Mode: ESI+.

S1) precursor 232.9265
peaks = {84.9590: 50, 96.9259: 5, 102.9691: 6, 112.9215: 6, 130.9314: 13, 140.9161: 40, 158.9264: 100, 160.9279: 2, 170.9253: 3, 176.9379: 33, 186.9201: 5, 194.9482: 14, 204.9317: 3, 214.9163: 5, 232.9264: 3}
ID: Reads as inorganic or metal-containing ion. Elutes at 13 s.

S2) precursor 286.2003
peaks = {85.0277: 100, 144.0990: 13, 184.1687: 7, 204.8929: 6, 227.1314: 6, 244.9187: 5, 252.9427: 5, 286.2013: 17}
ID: Best ion formula, uncertain: C15H28NO4+. This spectrum alone may not be enough to confirm it. Elutes at 256 s.

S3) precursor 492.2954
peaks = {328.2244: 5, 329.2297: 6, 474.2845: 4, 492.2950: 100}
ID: Best ion formula, uncertain: C27H42NO7+. Elutes at 283 s.

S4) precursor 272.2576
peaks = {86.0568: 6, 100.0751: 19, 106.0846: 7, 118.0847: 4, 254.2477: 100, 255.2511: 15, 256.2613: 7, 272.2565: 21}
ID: C16H34NO2+; most likely C16H33NO2 as [M+H]+. No structure assigned. Elutes at 356 s.

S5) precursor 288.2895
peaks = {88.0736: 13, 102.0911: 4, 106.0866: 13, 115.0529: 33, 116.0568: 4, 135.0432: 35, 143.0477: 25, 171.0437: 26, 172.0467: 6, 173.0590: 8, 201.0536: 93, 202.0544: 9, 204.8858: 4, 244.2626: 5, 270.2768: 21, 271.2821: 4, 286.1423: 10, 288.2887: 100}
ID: Best ion formula, uncertain: C17H38NO2+. This spectrum alone may not be enough to confirm it. Elutes at 367 s.

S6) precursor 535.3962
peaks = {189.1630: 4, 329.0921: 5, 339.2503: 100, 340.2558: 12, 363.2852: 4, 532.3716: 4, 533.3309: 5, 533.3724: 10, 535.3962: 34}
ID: Formula candidates: C30H56NaO6+ (84% of fragment height). Elutes at 527 s.

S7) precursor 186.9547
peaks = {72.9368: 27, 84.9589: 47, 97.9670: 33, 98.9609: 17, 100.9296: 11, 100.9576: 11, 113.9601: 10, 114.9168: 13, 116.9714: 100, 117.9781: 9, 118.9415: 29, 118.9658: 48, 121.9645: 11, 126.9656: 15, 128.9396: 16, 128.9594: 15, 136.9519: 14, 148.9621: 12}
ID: Reads as inorganic or metal-containing ion. Elutes at 807 s.

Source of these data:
Species: Homo sapiens
Mass spectrometer: maXis
Preparation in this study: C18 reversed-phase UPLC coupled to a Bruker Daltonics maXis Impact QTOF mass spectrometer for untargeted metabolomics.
Method: C18 RP-UPLC, Bruker maXis Impact
Study: ONR Fecal match - ONR Plasma match
Repository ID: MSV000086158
